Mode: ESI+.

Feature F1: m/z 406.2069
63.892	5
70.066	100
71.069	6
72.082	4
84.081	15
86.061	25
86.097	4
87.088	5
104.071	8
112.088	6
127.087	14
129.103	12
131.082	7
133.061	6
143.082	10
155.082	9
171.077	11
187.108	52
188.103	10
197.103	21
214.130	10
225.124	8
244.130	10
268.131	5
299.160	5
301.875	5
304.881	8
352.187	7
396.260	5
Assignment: By mass alone: 171.077 C7H11N2O3+, 143.082 C6H11N2O2+, 131.082 C5H11N2O2+, 129.103 C6H13N2O+, 127.087 C6H11N2O+, 112.088 C5H10N3+, 104.071 C4H10NO2+, 86.061 C4H8NO+, 84.081 C5H10N+, 70.066 C4H8N+. Possible markers: 84.081 (lysine or pipecolate immonium), 70.066 (proline immonium). No formula scored well. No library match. RT = 9.8 min CE 35.

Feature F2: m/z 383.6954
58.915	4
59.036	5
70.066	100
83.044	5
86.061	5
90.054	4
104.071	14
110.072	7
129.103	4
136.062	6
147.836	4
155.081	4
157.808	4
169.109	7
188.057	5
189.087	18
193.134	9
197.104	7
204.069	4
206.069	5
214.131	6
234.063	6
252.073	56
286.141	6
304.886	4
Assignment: By mass alone: 169.109 C7H13N4O+, 136.062 C5H6N5+, 110.072 C5H8N3+, 104.071 C4H10NO2+, 86.061 C4H8NO+, 70.066 C4H8N+. Possible markers: 70.066 (proline immonium). No formula scored well. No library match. The spectrum may be mixed. RT = 9.8 min CE 35.

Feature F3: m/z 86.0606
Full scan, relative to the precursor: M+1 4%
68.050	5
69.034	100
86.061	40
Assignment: Precursor loses NH3 to 69.034. By mass alone: 69.034 C4H5O+. No formula scored well. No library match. RT = 9.9 min CE 35.

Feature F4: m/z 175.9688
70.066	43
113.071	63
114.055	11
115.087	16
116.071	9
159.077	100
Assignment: No formula scored well. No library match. The spectrum may be mixed. RT = 10.1 min CE 35.

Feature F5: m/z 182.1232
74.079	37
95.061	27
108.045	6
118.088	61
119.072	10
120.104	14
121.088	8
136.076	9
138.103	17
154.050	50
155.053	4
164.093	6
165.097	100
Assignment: Precursor loses NH3 to 165.097. No formula scored well. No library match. RT = 10.2 min CE 35.

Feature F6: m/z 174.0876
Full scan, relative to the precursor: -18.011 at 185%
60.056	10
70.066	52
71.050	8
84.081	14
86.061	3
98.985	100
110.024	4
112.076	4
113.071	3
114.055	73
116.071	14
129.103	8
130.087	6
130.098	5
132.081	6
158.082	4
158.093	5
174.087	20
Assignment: Likely formula C6H11N3O3 ([M+H]+, ion C6H12N3O3+). Estimated probability 0.84. RT = 10.2 min CE 35.
Structure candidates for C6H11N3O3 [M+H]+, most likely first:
- 2-oxoarginine, N=C(N)NCCCC(=O)C(=O)O: 35%
- other: 65%
Peak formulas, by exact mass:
- 174.087 C6H12N3O3+ (precursor)
- 130.098 C5H12N3O+ (loss of CO2)
- 116.071 C5H10NO2+ (loss of CH2N2O)
- 114.055 C5H8NO2+ (loss of CH4N2O)
- 84.081 C5H10N+ (loss of CH2N2O3)
- 71.050 C4H7O+
- 70.066 C4H8N+

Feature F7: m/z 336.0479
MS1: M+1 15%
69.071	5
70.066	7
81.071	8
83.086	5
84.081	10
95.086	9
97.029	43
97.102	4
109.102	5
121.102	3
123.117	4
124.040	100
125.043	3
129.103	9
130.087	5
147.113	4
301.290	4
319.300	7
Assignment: Likely nicotinate mononucleotide, O=C([O-])c1ccc[n+](C2OC(COP(=O)(O)O)C(O)C2O)c1 (C11H14NO9P, [M+H]+). Estimated probability 0.74. RT = 10.4 min CE 35.
Structure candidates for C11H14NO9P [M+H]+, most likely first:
- nicotinate mononucleotide, O=C([O-])c1ccc[n+](C2OC(COP(=O)(O)O)C(O)C2O)c1: 74%
- O=C(O)c1cccc[n+]1C1OC(COP(=O)([O-])O)C(O)C1O: 5%
- O=C(OC1OC(COP(=O)(O)O)C(O)C1O)c1cccnc1: 4%
- COP(=O)([O-])OC1OC([n+]2cccc(C(=O)O)c2)C(O)C1O: 3%
- other: 14%
Peak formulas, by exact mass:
- 130.087 C6H12NO2+
- 124.040 C6H6NO2+ from *[n+]1cccc(C(=O)[O-])c1
- 123.117 C9H15+
- 109.102 C8H13+
- 97.102 C7H13+
- 97.029 C5H5O2+
- 95.086 C7H11+
- 84.081 C5H10N+
- 83.086 C6H11+
- 81.071 C6H9+
- 70.066 C4H8N+
- 69.071 C5H9+

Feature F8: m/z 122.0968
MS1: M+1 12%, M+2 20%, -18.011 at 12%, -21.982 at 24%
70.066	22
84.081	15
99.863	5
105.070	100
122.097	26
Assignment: Likely Phenethylamine, NCCc1ccccc1 (C8H11N, [M+H]+). Class: Benzene and substituted derivatives. Estimated probability 0.75. RT = 10.4 min CE 35.
Structure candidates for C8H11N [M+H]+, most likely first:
- Phenethylamine, NCCc1ccccc1: 75%
- other: 25%
Peak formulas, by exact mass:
- 122.097 C8H12N+ (precursor)
- 105.070 C8H9+ (loss of NH3)
- 84.081 C5H10N+ (loss of C3H2)
- 70.066 C4H8N+ (loss of C4H4)

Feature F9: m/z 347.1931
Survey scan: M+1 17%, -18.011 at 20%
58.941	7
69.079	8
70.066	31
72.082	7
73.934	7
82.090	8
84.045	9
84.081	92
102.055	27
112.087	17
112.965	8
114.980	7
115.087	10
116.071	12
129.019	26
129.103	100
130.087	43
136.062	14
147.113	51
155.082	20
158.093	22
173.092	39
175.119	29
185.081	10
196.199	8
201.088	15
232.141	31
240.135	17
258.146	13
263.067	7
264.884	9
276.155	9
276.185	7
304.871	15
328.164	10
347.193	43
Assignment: Likely formula C14H26N4O6 ([M+H]+, ion C14H27N4O6+). Class: Polypeptides. Estimated probability 0.89. RT = 10.5 min CE 35.
Structure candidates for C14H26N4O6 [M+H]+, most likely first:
- alanylglutamyllysine, CC(N)C(=O)NC(CCC(=O)O)C(=O)NC(CCCCN)C(=O)O: 25%
- glutamylalanyllysine, CC(NC(=O)C(N)CCC(=O)O)C(=O)NC(CCCCN)C(=O)O: 4%
- other: 71%
Peak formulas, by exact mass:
- 347.193 C14H27N4O6+ (precursor)
- 258.146 C11H20N3O4+ (loss of C3H7NO2)
- 240.135 C11H18N3O3+
- 201.088 C8H13N2O4+
- 185.081 C9H13O4+
- 175.119 C6H15N4O2+
- 173.092 C7H13N2O3+
- 158.093 C6H12N3O2+
- 155.082 C7H11N2O2+
- 147.113 C6H15N2O2+
- 130.087 C6H12NO2+
- 129.103 C6H13N2O+
- 129.019 C5H5O4+
- 116.071 C5H10NO2+
- 115.087 C5H11N2O+
- 112.087 C5H10N3+
- 102.055 C4H8NO2+
- 84.081 C5H10N+
- 84.045 C4H6NO+
- 72.082 C4H10N+
- 70.066 C4H8N+

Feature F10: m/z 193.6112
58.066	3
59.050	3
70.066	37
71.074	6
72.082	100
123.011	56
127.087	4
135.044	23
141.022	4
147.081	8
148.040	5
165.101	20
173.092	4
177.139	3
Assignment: No formula scored well. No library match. The spectrum may be mixed. RT = 10.5 min CE 35.

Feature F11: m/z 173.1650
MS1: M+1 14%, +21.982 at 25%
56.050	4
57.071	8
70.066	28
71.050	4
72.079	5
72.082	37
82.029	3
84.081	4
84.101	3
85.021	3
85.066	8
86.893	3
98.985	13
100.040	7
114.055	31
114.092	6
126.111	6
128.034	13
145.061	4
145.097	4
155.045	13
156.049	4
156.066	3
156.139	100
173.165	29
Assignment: Likely formula C9H20N2O ([M+H]+, ion C9H21N2O+). Estimated probability 0.80. RT = 10.6 min CE 35.
Peak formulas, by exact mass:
- 173.165 C9H21N2O+ (precursor)
- 156.139 C9H18NO+ (loss of NH3)
- 114.092 C6H12NO+ (loss of C3H9N)
- 85.066 C5H9O+ (loss of C4H12N2)
- 72.082 C4H10N+
- 71.050 C4H7O+
- 70.066 C4H8N+
- 57.071 C4H9+

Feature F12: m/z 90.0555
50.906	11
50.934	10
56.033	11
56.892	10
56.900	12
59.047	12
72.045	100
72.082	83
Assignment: Precursor loses H2O to 72.045. By mass alone: 72.045 C3H6NO+. No formula scored well. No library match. RT = 10.6 min CE 35.

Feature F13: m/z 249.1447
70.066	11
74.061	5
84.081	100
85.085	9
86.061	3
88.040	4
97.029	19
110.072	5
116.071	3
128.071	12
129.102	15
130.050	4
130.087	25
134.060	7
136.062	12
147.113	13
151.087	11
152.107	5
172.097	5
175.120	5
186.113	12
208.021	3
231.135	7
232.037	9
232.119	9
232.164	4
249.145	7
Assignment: Likely formula C10H20N2O5 ([M+H]+, ion C10H21N2O5+). Class: Carboxylic acids and derivatives. Estimated probability 0.87. The spectrum may be mixed. RT = 10.6 min CE 35.
Structure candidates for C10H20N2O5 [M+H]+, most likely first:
- NCCCCC(NC(=O)CC(O)CO)C(=O)O (in silico): 9%
- CC(O)C(O)C(=O)NC(CCCCN)C(=O)O (in silico): 4%
- other: 87%
Peak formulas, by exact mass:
- 249.145 C10H21N2O5+ (precursor)
- 232.119 C10H18NO5+ (loss of NH3)
- 231.135 C10H19N2O4+ (loss of H2O)
- 186.113 C9H16NO3+ (loss of CH5NO2)
- 172.097 C8H14NO3+ (loss of C2H7NO2)
- 152.107 C9H14NO+ (loss of CH7NO4)
- 151.087 C8H11N2O+ (loss of C2H10O4)
- 147.113 C6H15N2O2+
- 136.062 C4H10NO4+
- 134.060 C8H8NO+
- 130.087 C6H12NO2+
- 129.102 C6H13N2O+
- 128.071 C6H10NO2+
- 97.029 C5H5O2+
- 84.081 C5H10N+
- 74.061 C3H8NO+
- 70.066 C4H8N+

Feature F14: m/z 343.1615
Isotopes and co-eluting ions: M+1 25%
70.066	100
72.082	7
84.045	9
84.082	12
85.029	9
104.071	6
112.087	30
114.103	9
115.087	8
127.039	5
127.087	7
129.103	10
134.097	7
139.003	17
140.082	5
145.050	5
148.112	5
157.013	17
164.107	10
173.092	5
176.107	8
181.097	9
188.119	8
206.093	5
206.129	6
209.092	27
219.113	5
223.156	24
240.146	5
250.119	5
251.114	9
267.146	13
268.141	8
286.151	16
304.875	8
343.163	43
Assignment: Tentative formulas, best first: C14H23N4O6+, score 0.59. Top candidate: [M+H]+ of C14H22N4O6. Under C14H23N4O6+: main product ions: 267.146 C12H19N4O3+, 251.114 C11H15N4O3+, 250.119 C12H16N3O3+, 209.092 C10H13N2O3+, 206.129 C11H16N3O+, 206.093 C10H12N3O2+, 188.119 C11H14N3+, 181.097 C9H13N2O2+, 176.107 C11H14NO+, 173.092 C7H13N2O3+, 164.107 C10H14NO+, 157.013 C6H5O5+, 148.112 C10H14N+, 145.050 C6H9O4+, 140.082 C6H10N3O+, 134.097 C9H12N+, 129.103 C6H13N2O+, 127.087 C6H11N2O+, 127.039 C6H7O3+, 115.087 C5H11N2O+, 114.103 C5H12N3+, 112.087 C5H10N3+, 104.071 C4H10NO2+, 85.029 C4H5O2+, 84.082 C5H10N+, 84.045 C4H6NO+, 72.082 C4H10N+, 70.066 C4H8N+. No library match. RT = 10.7 min CE 35.

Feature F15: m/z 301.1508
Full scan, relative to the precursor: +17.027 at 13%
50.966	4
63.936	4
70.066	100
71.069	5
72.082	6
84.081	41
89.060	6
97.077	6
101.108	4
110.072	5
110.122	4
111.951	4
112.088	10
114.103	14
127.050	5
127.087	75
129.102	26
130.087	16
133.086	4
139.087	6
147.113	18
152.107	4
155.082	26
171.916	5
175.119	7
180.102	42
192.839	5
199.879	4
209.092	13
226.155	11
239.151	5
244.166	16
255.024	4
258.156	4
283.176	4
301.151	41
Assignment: Likely formula C12H20N4O5 ([M+H]+, ion C12H21N4O5+). Estimated probability 0.89. RT = 10.7 min CE 35.
Peak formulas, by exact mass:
- 301.151 C12H21N4O5+ (precursor)
- 239.151 C11H19N4O2+ (loss of CH2O3)
- 226.155 C11H20N3O2+ (loss of CHNO3)
- 209.092 C10H13N2O3+ (loss of C2H8N2O2)
- 180.102 C10H14NO2+
- 175.119 C6H15N4O2+
- 155.082 C7H11N2O2+
- 152.107 C9H14NO+
- 147.113 C6H15N2O2+
- 139.087 C7H11N2O+
- 133.086 C6H13O3+
- 130.087 C6H12NO2+
- 129.102 C6H13N2O+
- 127.087 C6H11N2O+
- 127.050 C5H7N2O2+
- 114.103 C5H12N3+
- 112.088 C5H10N3+
- 110.072 C5H8N3+
- 101.108 C5H13N2+
- 97.077 C5H9N2+
- 89.060 C4H9O2+
- 84.081 C5H10N+
- 72.082 C4H10N+
- 70.066 C4H8N+

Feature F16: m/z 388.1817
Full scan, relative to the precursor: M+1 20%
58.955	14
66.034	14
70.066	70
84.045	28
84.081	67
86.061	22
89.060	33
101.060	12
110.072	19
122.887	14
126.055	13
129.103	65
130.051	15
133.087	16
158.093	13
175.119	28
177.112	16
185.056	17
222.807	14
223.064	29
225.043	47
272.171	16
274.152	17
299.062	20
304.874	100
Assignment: By mass alone: 158.093 C6H12N3O2+, 133.087 C6H13O3+, 130.051 C5H8NO3+, 129.103 C6H13N2O+, 110.072 C5H8N3+, 101.060 C5H9O2+, 89.060 C4H9O2+, 86.061 C4H8NO+, 84.081 C5H10N+, 84.045 C4H6NO+, 70.066 C4H8N+, 66.034 C4H4N+. Possible markers: 133.087 (polyethylene glycol unit), 110.072 (histidine immonium), 89.060 (polyethylene glycol unit). No formula scored well. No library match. RT = 10.8 min CE 35.

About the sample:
Source: Bacteroides fragilis
Instrument: Thermo Q-Exactive HF
Sample metadata: material: microbial cells; time: 24 h; method: HILIC-HRMS; treatment: 13C-labelled inulin tracer; strain: ATCC 25285
Project: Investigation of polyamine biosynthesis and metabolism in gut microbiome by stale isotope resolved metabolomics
